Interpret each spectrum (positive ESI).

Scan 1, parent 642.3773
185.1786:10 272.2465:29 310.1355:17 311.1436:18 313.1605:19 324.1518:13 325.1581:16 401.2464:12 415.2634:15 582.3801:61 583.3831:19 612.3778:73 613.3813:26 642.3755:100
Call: No confident formula. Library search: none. tR 1151 s.

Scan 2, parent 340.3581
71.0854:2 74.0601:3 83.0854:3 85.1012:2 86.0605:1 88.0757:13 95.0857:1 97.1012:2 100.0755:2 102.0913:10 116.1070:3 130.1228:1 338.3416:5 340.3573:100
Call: [M+H]+ of C22H45NO; probably Docosanamide, CCCCCCCCCCCCCCCCCCCCCC(N)=O or a near isomer. Estimated probability 0.70. tR 1145 s.
Assigned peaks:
71.0854 C5H11+
74.0601 C3H8NO+
83.0854 C6H11+
85.1012 C6H13+
86.0605 C4H8NO+
88.0757 C4H10NO+
95.0857 C7H11+
97.1012 C7H13+
100.0755 C5H10NO+
102.0913 C5H12NO+
116.1070 C6H14NO+
130.1228 C7H16NO+
340.3573 precursor
Ranked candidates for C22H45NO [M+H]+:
Docosanamide, CCCCCCCCCCCCCCCCCCCCCC(N)=O: 0.70
not listed: 0.30

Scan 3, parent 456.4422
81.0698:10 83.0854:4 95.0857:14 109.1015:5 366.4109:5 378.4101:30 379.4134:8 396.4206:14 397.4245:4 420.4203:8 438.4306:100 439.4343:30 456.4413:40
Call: Probably Cer 28:0;O2, C28H57NO3, as [M+H]+. Estimated probability 0.85. tR 1154 s.
Assigned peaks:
81.0698 C6H9+
83.0854 C6H11+
95.0857 C7H11+
109.1015 C8H13+
366.4109 C25H52N+ loss of C3H6O3
378.4101 C26H52N+ loss of C2H6O3
396.4206 C26H54NO+ loss of C2H4O2
420.4203 C28H54NO+ loss of 2 H2O
438.4306 C28H56NO2+ loss of H2O
456.4413 precursor

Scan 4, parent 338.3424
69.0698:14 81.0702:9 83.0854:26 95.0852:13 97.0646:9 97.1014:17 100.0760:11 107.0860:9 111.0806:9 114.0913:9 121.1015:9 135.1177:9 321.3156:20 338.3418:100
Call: A weak lead: FA 22:1 amide, C22H43NO, [M+H]+. Estimated probability 0.55. tR 1160 s.
Assigned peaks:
69.0698 C5H9+
81.0702 C6H9+
83.0854 C6H11+
95.0852 C7H11+
97.0646 C6H9O+
97.1014 C7H13+
100.0760 C5H10NO+
107.0860 C8H11+
111.0806 C7H11O+
114.0913 C6H12NO+
121.1015 C9H13+
135.1177 C10H15+
321.3156 C22H41O+ loss of NH3
338.3418 precursor

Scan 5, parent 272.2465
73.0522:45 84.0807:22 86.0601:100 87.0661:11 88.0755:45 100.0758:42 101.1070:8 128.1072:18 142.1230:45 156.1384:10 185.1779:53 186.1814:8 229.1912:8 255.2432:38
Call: No confident formula. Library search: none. tR 1164 s.

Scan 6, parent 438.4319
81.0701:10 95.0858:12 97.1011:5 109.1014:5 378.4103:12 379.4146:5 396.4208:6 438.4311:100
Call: A weak lead: Cer 28:0;O2, C28H57NO3, [M+H-H2O]+. Another ion of the same compound would help confirm this. Estimated probability 0.53. tR 1155 s.
Assigned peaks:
81.0701 C6H9+
95.0858 C7H11+
97.1011 C7H13+
109.1014 C8H13+
378.4103 C26H52N+ loss of C2H4O2
396.4208 C26H54NO+ loss of C2H2O
438.4311 precursor

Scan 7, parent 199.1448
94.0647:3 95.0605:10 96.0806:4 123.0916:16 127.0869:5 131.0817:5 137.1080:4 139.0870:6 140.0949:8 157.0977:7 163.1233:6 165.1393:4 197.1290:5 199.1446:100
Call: Ion formula probably C10H19N2O2+. Estimated probability 0.76. tR 1154 s.
Assigned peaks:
94.0647 C6H8N+ loss of C4H11NO2
95.0605 C5H7N2+ loss of C5H12O2
96.0806 C6H10N+ loss of C4H9NO2
123.0916 C7H11N2+ loss of C3H8O2
127.0869 C6H11N2O+ loss of C4H8O
131.0817 C5H11N2O2+ loss of C5H8
137.1080 C8H13N2+ loss of C2H6O2
139.0870 C7H11N2O+ loss of C3H8O
157.0977 C7H13N2O2+ loss of C3H6
163.1233 C10H15N2+ loss of 2 H2O
199.1446 precursor

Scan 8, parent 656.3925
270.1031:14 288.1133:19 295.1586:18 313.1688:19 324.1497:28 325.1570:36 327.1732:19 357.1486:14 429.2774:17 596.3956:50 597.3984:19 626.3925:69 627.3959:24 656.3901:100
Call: Formula candidates: C34H59NO9P+ (86% of fragment height). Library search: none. tR 1153 s.

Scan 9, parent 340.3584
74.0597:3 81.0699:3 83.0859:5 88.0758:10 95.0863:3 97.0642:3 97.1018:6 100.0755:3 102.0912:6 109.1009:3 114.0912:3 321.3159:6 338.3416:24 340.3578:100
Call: C22H46NO+; most likely C22H45NO as [M+H]+. No structure assigned. Estimated probability 0.89. tR 1155 s.
Assigned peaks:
74.0597 C3H8NO+
81.0699 C6H9+
83.0859 C6H11+
88.0758 C4H10NO+
95.0863 C7H11+
97.0642 C6H9O+
97.1018 C7H13+
100.0755 C5H10NO+
102.0912 C5H12NO+
109.1009 C8H13+
114.0912 C6H12NO+
340.3578 precursor
Ranked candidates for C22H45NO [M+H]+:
Docosanamide, CCCCCCCCCCCCCCCCCCCCCC(N)=O: 0.07
4-octadecylmorpholine, CCCCCCCCCCCCCCCCCCN1CCOCC1: 0.07
not listed: 0.86

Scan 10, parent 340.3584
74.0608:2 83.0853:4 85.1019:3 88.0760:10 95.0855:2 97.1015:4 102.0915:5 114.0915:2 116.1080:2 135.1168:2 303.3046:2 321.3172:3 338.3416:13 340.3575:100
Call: Composition C22H46NO+; not identified further. Estimated probability 1.00. tR 1153 s.
Assigned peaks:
74.0608 C3H8NO+
83.0853 C6H11+
85.1019 C6H13+
88.0760 C4H10NO+
95.0855 C7H11+
97.1015 C7H13+
102.0915 C5H12NO+
114.0915 C6H12NO+
135.1168 C10H15+
340.3575 precursor

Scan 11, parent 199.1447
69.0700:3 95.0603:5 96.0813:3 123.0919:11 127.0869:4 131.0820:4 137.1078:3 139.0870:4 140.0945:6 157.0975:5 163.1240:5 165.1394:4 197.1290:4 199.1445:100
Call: Ion formula probably C10H19N2O2+. Estimated probability 0.76. tR 1156 s.
Assigned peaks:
69.0700 C5H9+ loss of C5H10N2O2
95.0603 C5H7N2+ loss of C5H12O2
96.0813 C6H10N+ loss of C4H9NO2
123.0919 C7H11N2+ loss of C3H8O2
127.0869 C6H11N2O+ loss of C4H8O
131.0820 C5H11N2O2+ loss of C5H8
137.1078 C8H13N2+ loss of C2H6O2
139.0870 C7H11N2O+ loss of C3H8O
157.0975 C7H13N2O2+ loss of C3H6
199.1445 precursor

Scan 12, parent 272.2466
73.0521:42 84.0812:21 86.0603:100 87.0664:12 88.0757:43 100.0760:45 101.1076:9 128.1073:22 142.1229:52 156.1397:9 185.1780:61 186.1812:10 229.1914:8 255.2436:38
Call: Low-mass fragments fit 101.1076 C5H13N2+. No confident formula. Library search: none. tR 1150 s.

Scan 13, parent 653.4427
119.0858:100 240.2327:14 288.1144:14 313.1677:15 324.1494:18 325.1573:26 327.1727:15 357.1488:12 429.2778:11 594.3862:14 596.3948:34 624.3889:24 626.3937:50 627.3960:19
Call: Ion formula probably C40H61O7+. Another ion of the same compound would help confirm this. tR 1148 s.

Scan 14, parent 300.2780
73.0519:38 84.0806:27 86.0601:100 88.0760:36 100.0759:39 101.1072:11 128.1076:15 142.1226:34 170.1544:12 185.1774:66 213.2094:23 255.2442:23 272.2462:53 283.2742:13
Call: Neutral losses: C2H4 to 272.2462. Low-mass fragments fit 88.0760 C4H10NO+, 86.0601 C4H8NO+, 84.0806 C5H10N+. No confident formula. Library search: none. tR 1159 s.

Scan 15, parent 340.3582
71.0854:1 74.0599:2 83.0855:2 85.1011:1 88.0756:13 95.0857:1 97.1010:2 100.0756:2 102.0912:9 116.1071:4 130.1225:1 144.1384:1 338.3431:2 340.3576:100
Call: [M+H]+ of C22H45NO; probably Docosanamide, CCCCCCCCCCCCCCCCCCCCCC(N)=O or a near isomer. Class: Fatty Acyls. Estimated probability 0.70. tR 1146 s.
Assigned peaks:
71.0854 C5H11+
74.0599 C3H8NO+
83.0855 C6H11+
85.1011 C6H13+
88.0756 C4H10NO+
95.0857 C7H11+
97.1010 C7H13+
100.0756 C5H10NO+
102.0912 C5H12NO+
116.1071 C6H14NO+
130.1225 C7H16NO+
144.1384 C8H18NO+ loss of C14H28
340.3576 precursor
Ranked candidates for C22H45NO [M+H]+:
Docosanamide, CCCCCCCCCCCCCCCCCCCCCC(N)=O: 0.70
not listed: 0.30

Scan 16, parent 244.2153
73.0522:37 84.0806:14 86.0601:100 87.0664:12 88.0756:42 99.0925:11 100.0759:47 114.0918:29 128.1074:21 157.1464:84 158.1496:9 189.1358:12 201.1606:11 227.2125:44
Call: Low-mass fragments fit 99.0925 C5H11N2+. No confident formula. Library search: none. tR 1152 s.

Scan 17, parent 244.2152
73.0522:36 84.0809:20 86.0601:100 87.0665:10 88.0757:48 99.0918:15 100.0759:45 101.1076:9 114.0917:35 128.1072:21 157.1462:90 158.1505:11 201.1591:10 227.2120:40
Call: Low-mass fragments fit 101.1076 C5H13N2+, 99.0918 C5H11N2+. No confident formula. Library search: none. tR 1150 s.

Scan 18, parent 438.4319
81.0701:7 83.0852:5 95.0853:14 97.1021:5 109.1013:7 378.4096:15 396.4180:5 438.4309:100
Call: A weak lead: Cer 28:0;O2, C28H57NO3, [M+H-H2O]+. Another ion of the same compound would help confirm this. Estimated probability 0.52. tR 1158 s.
Assigned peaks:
81.0701 C6H9+
83.0852 C6H11+
95.0853 C7H11+
97.1021 C7H13+
109.1013 C8H13+
378.4096 C26H52N+ loss of C2H4O2
396.4180 C26H54NO+ loss of C2H2O
438.4309 precursor

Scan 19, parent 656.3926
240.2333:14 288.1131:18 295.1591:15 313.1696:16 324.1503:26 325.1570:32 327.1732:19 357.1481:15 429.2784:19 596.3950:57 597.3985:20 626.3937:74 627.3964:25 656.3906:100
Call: Formula candidates: C34H59NO9P+ (94% of fragment height). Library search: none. tR 1150 s.

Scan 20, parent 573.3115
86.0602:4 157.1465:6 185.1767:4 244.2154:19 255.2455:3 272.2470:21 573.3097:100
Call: Tentatively bis(2,4-ditert-butylphenyl) phenyl phosphate, CC(C)(C)c1ccc(OP(=O)(Oc2ccccc2)Oc2ccc(C(C)(C)C)cc2C(C)(C)C)c(C(C)(C)C)c1 (C34H47O4P, [M+Na]+). Another ion of the same compound would help confirm this. Estimated probability 0.62. tR 1155 s.

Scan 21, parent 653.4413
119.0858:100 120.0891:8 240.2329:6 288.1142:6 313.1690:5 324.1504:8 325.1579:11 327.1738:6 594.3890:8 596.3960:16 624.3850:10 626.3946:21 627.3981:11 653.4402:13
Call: Ion formula probably C40H61O7+. Another ion of the same compound would help confirm this. Estimated probability 0.69. tR 1162 s.
Assigned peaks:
119.0858 C9H11+
325.1579 C24H21O+
327.1738 C24H23O+
653.4402 precursor

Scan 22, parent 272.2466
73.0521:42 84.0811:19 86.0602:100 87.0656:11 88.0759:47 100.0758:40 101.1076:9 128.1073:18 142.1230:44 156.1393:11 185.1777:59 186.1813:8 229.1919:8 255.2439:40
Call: Low-mass fragments fit 101.1076 C5H13N2+. No confident formula. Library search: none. tR 1149 s.

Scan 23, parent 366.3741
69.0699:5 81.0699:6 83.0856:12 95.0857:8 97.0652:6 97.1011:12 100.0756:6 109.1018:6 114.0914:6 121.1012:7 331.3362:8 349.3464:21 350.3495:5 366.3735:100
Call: C24H48NO+; most likely C24H47NO as [M+H]+. No structure assigned. Estimated probability 0.93. tR 1148 s.
Assigned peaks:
69.0699 C5H9+
81.0699 C6H9+
83.0856 C6H11+
95.0857 C7H11+
97.0652 C6H9O+
97.1011 C7H13+
100.0756 C5H10NO+
109.1018 C8H13+
114.0914 C6H12NO+
121.1012 C9H13+
331.3362 C24H43+ loss of H2O + NH3
349.3464 C24H45O+ loss of NH3
366.3735 precursor

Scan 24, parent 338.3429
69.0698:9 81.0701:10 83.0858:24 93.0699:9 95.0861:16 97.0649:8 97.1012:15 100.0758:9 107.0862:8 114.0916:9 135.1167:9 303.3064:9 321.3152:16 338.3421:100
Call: C22H44NO+; most likely C22H43NO as [M+H]+. No structure assigned. Estimated probability 0.93. tR 1163 s.
Assigned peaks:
69.0698 C5H9+
81.0701 C6H9+
83.0858 C6H11+
93.0699 C7H9+
95.0861 C7H11+
97.0649 C6H9O+
97.1012 C7H13+
100.0758 C5H10NO+
107.0862 C8H11+
114.0916 C6H12NO+
135.1167 C10H15+
303.3064 C22H39+ loss of H2O + NH3
321.3152 C22H41O+ loss of NH3
338.3421 precursor

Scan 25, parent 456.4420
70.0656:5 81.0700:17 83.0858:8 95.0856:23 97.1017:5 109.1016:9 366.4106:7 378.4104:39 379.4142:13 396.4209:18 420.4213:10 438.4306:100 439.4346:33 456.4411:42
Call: Probably Cer 28:0;O2, C28H57NO3, as [M+H]+. Estimated probability 0.85. tR 1153 s.
Assigned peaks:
70.0656 C4H8N+
81.0700 C6H9+
83.0858 C6H11+
95.0856 C7H11+
97.1017 C7H13+
109.1016 C8H13+
366.4106 C25H52N+ loss of C3H6O3
378.4104 C26H52N+ loss of C2H6O3
396.4209 C26H54NO+ loss of C2H4O2
420.4213 C28H54NO+ loss of 2 H2O
438.4306 C28H56NO2+ loss of H2O
456.4411 precursor

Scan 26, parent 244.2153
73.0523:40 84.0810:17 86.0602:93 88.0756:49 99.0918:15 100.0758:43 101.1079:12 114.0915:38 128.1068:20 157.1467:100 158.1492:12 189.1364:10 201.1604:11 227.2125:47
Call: Low-mass fragments fit 101.1079 C5H13N2+, 99.0918 C5H11N2+. No confident formula. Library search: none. tR 1149 s.

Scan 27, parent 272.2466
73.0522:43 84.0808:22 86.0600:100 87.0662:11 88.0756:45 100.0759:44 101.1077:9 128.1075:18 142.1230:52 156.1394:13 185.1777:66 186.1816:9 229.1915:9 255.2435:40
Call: Low-mass fragments fit 101.1077 C5H13N2+. No confident formula. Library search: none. tR 1152 s.

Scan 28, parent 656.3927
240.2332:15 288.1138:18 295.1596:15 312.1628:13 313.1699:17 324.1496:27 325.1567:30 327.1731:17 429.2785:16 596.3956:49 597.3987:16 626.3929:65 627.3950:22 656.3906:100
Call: Formula candidates: C34H59NO9P+ (91% of fragment height). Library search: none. tR 1152 s.

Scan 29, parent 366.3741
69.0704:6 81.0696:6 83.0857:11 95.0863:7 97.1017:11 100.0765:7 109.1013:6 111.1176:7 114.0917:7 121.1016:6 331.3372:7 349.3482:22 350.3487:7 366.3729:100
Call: A weak lead: FA 24:1 amide, C24H47NO, [M+H]+. Estimated probability 0.56. tR 1146 s.
Assigned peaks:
69.0704 C5H9+
81.0696 C6H9+
83.0857 C6H11+
95.0863 C7H11+
97.1017 C7H13+
100.0765 C5H10NO+
109.1013 C8H13+
111.1176 C8H15+
114.0917 C6H12NO+
121.1016 C9H13+
331.3372 C24H43+ loss of H2O + NH3
349.3482 C24H45O+ loss of NH3
366.3729 precursor

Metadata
Organism: Burkholderia cenocepacia
Mass spectrometer: impact II
Preparation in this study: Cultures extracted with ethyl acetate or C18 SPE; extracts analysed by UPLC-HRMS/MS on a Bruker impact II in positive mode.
Method: positive mode, impact II
Genotype: wild type
Medium: M9 minimal medium
Strain: K56-2
Extract: ethyl acetate
Data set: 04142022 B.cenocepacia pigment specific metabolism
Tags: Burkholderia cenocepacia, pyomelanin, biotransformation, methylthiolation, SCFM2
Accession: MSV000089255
